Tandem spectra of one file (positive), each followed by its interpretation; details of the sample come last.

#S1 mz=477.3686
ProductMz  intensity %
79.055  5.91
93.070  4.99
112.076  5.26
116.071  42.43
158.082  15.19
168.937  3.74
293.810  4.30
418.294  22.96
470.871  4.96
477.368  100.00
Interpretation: Best ion formula, uncertain: C28H49N2O4+. RT 4.6 min.
Fragment ions: 79.055: C6H7+; 93.070: C7H9+; 112.076: C6H10NO+; 116.071: C5H10NO2+; 158.082: C7H12NO3+; 477.368: C28H49N2O4+ precursor

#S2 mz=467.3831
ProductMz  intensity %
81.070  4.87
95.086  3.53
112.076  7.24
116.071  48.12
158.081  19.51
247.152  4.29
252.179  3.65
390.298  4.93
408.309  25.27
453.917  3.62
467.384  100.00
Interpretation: Best ion formula, uncertain: C27H51N2O4+. RT 4.7 min.
Fragment ions: 81.070: C6H9+; 95.086: C7H11+; 112.076: C6H10NO+; 116.071: C5H10NO2+; 158.081: C7H12NO3+; 467.384: C27H51N2O4+ precursor

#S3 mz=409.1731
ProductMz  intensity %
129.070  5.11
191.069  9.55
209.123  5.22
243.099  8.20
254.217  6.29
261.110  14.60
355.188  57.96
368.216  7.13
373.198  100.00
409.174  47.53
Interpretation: Best ion formula, uncertain: C20H31ClNaO5+. This scan alone may not settle the call. RT 4.7 min.
Fragment ions: 129.070: C10H9+; 191.069: C9H12NaO3+; 261.110: C13H18NaO4+; 373.198: C20H30NaO5+ (loss of HCl); 409.174: C20H31ClNaO5+ precursor

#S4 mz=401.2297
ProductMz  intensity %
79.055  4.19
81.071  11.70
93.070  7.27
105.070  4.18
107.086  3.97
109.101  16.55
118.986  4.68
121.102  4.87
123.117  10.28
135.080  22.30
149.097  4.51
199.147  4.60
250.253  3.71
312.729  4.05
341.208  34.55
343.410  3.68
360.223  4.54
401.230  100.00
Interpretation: Best ion formula, uncertain: C22H34NaO5+. RT 4.8 min.
Chance of each structure for C22H34O5 [M+Na]+: 1,9-dideoxyforskolin, C=CC1(C)CC(=O)C2C3(C)CCCC(C)(C)C3C(O)C(OC(C)=O)C2(C)O1: 0.46; not listed: 0.54
Fragment ions: 79.055: C6H7+; 81.071: C6H9+; 93.070: C7H9+; 105.070: C8H9+; 107.086: C8H11+; 109.101: C8H13+; 121.102: C9H13+; 123.117: C9H15+; 135.080: C9H11O+; 149.097: C10H13O+; 341.208: C20H30NaO3+ (loss of C2H4O2); 401.230: C22H34NaO5+ precursor

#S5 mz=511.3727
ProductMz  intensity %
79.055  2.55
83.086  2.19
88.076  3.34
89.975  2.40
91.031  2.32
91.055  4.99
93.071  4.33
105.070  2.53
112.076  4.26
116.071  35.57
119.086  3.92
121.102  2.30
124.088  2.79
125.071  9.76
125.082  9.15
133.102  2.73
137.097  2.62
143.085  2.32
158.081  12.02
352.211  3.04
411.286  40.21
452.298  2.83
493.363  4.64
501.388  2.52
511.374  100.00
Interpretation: Best ion formula, uncertain: C28H51N2O6+. RT 4.9 min.
Fragment ions: 79.055: C6H7+; 83.086: C6H11+; 88.076: C4H10NO+; 91.055: C7H7+; 93.071: C7H9+; 105.070: C8H9+; 112.076: C6H10NO+; 116.071: C5H10NO2+; 119.086: C9H11+; 121.102: C9H13+; 125.071: C6H9N2O+; 133.102: C10H13+; 137.097: C9H13O+; 143.085: C11H11+; 158.081: C7H12NO3+; 352.211: C19H30NO5+; 411.286: C22H39N2O5+; 493.363: C28H49N2O5+ (loss of H2O); 511.374: C28H51N2O6+ precursor

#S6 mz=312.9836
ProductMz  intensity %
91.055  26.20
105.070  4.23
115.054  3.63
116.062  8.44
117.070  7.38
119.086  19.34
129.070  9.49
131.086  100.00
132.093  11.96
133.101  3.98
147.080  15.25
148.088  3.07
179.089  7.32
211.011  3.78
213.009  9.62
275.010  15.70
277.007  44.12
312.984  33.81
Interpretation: Precursor loses HCl to 277.007. By mass alone: 91.055 C7H7+. No confident formula. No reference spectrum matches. RT 5.0 min.

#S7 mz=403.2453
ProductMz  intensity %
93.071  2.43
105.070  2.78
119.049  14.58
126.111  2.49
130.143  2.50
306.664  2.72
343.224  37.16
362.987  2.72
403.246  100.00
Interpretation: Likely formula C22H36O5 ([M+Na]+, ion C22H36NaO5+). RT 5.0 min.
Chance of each structure for C22H36O5 [M+Na]+: CC(=O)OC1(C)CCC(C(C)C)C2C3OC(CC4(C)OC3(C)CCC4O)C21: 0.38; sclerophytin B, C=C1CCC(C(C)C)C2C1C1CC(C)(O)C(O)CCC(C)(OC(C)=O)C2O1: 0.11; hirsutalin Q, CC(=O)OC1(C)CCC(C(C)C)C2C3OC(C=C(C)C(O)CCC3(C)O)C21: 0.07; C=C1CCC(C(C)C)C2C1C1CC(C)(O)C(OC(C)=O)CCC(C)(O)C2O1: 0.06; not listed: 0.38
Fragment ions: 93.071: C7H9+; 105.070: C8H9+; 119.049: C8H7O+; 343.224: C20H32NaO3+ (loss of C2H4O2); 403.246: C22H36NaO5+ precursor

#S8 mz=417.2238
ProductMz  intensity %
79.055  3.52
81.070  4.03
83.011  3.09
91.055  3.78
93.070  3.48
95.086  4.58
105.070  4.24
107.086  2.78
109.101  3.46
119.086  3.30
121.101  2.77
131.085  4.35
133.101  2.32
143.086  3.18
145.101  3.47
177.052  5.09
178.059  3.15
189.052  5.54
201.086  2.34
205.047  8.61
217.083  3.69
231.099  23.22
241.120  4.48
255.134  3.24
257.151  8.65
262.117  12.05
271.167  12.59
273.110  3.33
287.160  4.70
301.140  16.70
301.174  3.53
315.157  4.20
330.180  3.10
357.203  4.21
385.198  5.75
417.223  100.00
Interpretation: Best ion formula, uncertain: C22H34NaO6+. RT 5.1 min.
Fragment ions: 79.055: C6H7+; 81.070: C6H9+; 83.011: C2H4NaO2+; 91.055: C7H7+; 93.070: C7H9+; 95.086: C7H11+; 105.070: C8H9+; 107.086: C8H11+; 109.101: C8H13+; 119.086: C9H11+; 121.101: C9H13+; 131.085: C10H11+; 133.101: C10H13+; 143.086: C11H11+; 145.101: C11H13+; 177.052: C8H10NaO3+; 189.052: C9H10NaO3+; 205.047: C9H10NaO4+; 217.083: C11H14NaO3+; 231.099: C12H16NaO3+; 241.120: C14H18NaO2+; 257.151: C15H22NaO2+; 271.167: C16H24NaO2+; 273.110: C14H18NaO4+; 315.157: C17H24NaO4+; 330.180: C18H27NaO4+•; 357.203: C20H30NaO4+ (loss of C2H4O2); 385.198: C21H30NaO5+ (loss of CH4O); 417.223: C22H34NaO6+ precursor

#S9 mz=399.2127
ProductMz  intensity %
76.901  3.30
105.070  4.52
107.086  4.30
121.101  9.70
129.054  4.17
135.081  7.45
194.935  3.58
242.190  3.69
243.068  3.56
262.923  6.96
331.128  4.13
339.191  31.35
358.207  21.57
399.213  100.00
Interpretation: Best ion formula, uncertain: C22H32NaO5+. This ion alone may not settle the call. RT 5.2 min.

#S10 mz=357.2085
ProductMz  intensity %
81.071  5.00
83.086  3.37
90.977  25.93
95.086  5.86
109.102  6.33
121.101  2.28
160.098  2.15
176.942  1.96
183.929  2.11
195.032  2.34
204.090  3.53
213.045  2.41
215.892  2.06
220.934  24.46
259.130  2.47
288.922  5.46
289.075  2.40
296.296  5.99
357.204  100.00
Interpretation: By mass alone: 121.101 C9H13+, 109.102 C8H13+, 95.086 C7H11+. No confident formula. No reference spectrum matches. RT 5.4 min.

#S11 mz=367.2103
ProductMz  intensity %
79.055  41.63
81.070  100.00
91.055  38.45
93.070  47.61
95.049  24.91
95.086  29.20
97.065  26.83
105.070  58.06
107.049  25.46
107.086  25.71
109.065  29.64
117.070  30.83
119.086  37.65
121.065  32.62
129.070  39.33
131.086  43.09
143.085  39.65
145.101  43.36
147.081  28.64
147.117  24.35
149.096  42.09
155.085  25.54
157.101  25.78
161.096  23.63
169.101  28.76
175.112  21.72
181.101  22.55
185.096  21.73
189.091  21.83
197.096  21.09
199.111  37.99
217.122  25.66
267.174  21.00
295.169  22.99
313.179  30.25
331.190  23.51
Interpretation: Likely formula C20H30O6 ([M+H]+, ion C20H31O6+). RT 5.7 min.
Fragment ions: 79.055: C6H7+; 81.070: C6H9+; 91.055: C7H7+; 93.070: C7H9+; 95.049: C6H7O+; 95.086: C7H11+; 97.065: C6H9O+; 105.070: C8H9+; 107.049: C7H7O+; 107.086: C8H11+; 109.065: C7H9O+; 117.070: C9H9+; 119.086: C9H11+; 121.065: C8H9O+; 129.070: C10H9+; 131.086: C10H11+; 143.085: C11H11+; 145.101: C11H13+; 147.081: C10H11O+; 147.117: C11H15+; 149.096: C10H13O+; 155.085: C12H11+; 157.101: C12H13+; 161.096: C11H13O+; 169.101: C13H13+; 175.112: C12H15O+; 181.101: C14H13+; 185.096: C13H13O+; 189.091: C12H13O2+; 197.096: C14H13O+; 199.111: C14H15O+; 217.122: C14H17O2+; 267.174: C19H23O+; 295.169: C20H23O2+ (loss of H8O4); 313.179: C20H25O3+ (loss of 3 H2O); 331.190: C20H27O4+ (loss of 2 H2O)

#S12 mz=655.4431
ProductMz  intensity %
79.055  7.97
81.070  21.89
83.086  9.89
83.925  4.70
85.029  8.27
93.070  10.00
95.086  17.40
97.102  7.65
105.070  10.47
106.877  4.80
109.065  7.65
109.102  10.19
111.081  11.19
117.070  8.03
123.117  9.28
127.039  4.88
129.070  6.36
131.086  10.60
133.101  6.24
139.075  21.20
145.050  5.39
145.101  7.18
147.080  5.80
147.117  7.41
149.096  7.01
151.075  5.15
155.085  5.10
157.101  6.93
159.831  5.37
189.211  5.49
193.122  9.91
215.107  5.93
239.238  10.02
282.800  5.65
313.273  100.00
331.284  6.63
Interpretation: By mass alone: 157.101 C12H13+, 149.096 C10H13O+, 147.117 C11H15+, 145.050 C6H9O4+, 133.101 C10H13+, 131.086 C10H11+, 129.070 C10H9+, 123.117 C9H15+, 117.070 C9H9+, 111.081 C7H11O+, 109.102 C8H13+, 109.065 C7H9O+, 105.070 C8H9+, 97.102 C7H13+, 95.086 C7H11+, 93.070 C7H9+, 85.029 C4H5O2+, 83.086 C6H11+, 81.070 C6H9+, 79.055 C6H7+. Formula candidates: C36H63O10+ (96% of fragment height); C35H64N2O7P+ (96% of fragment height). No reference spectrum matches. RT 5.7 min.

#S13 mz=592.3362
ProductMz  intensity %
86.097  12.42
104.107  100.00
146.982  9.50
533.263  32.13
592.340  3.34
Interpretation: A weak lead: LPC 22:5, C30H52NO7P, [M+Na]+. RT 5.7 min.
Fragment ions: 86.097: C5H12N+; 104.107: C5H14NO+; 146.982: C2H5NaO4P+; 533.263: C27H43NaO7P+ (loss of C3H9N); 592.340: C30H52NNaO7P+ precursor

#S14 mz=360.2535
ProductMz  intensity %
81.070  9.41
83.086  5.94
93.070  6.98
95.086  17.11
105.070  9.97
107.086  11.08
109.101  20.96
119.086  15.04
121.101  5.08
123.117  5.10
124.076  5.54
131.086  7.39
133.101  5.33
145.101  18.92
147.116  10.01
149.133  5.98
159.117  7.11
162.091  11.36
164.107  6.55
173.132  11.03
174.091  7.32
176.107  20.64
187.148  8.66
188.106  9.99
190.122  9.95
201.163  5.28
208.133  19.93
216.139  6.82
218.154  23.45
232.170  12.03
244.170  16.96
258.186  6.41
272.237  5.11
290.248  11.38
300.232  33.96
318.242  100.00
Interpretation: Best ion formula, uncertain: C22H34NO3+. RT 5.7 min.
Fragment ions: 81.070: C6H9+; 83.086: C6H11+; 93.070: C7H9+; 95.086: C7H11+; 105.070: C8H9+; 107.086: C8H11+; 109.101: C8H13+; 119.086: C9H11+; 121.101: C9H13+; 123.117: C9H15+; 124.076: C7H10NO+; 131.086: C10H11+; 133.101: C10H13+; 145.101: C11H13+; 147.116: C11H15+; 149.133: C11H17+; 159.117: C12H15+; 162.091: C10H12NO+; 164.107: C10H14NO+; 173.132: C13H17+; 174.091: C11H12NO+; 176.107: C11H14NO+; 187.148: C14H19+; 190.122: C12H16NO+; 208.133: C12H18NO2+; 216.139: C14H18NO+; 218.154: C14H20NO+; 232.170: C15H22NO+; 244.170: C16H22NO+; 258.186: C17H24NO+; 272.237: C19H30N+ (loss of C3H4O3); 290.248: C19H32NO+ (loss of C3H2O2); 300.232: C20H30NO+ (loss of C2H4O2); 318.242: C20H32NO2+ (loss of C2H2O)

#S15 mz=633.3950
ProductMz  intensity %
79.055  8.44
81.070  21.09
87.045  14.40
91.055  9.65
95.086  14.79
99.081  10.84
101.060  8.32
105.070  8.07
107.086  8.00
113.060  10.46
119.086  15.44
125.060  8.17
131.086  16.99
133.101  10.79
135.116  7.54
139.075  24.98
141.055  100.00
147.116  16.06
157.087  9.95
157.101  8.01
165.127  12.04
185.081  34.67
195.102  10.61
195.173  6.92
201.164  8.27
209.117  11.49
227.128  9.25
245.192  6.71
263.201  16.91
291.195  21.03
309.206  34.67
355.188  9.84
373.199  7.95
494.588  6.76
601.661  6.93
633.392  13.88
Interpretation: By mass alone: 165.127 C11H17O+, 157.101 C12H13+, 157.087 C8H13O3+, 141.055 C7H9O3+, 133.101 C10H13+, 131.086 C10H11+, 125.060 C7H9O2+, 119.086 C9H11+, 113.060 C6H9O2+, 107.086 C8H11+, 105.070 C8H9+, 101.060 C5H9O2+, 99.081 C6H11O+, 95.086 C7H11+, 91.055 C7H7+, 87.045 C4H7O2+, 81.070 C6H9+. Formula candidates: C34H58NaO9+ (95% of fragment height). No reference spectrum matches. RT 5.7 min.

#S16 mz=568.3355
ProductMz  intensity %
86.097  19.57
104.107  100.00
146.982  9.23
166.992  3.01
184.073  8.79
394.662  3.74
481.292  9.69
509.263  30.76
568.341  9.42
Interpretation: Likely formula C28H52NO7P ([M+Na]+, ion C28H52NNaO7P+). RT 5.8 min.
Fragment ions: 86.097: C5H12N+; 104.107: C5H14NO+; 146.982: C2H5NaO4P+; 509.263: C25H43NaO7P+ (loss of C3H9N); 568.341: C28H52NNaO7P+ precursor

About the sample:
Organism: Stachytarpheta cayennensis
Instrument: Q Exactive
Material: plant
Latitude and longitude as deposited: 21.64 N, 158.07 W
Extract: methanol-water (4:1)
Method: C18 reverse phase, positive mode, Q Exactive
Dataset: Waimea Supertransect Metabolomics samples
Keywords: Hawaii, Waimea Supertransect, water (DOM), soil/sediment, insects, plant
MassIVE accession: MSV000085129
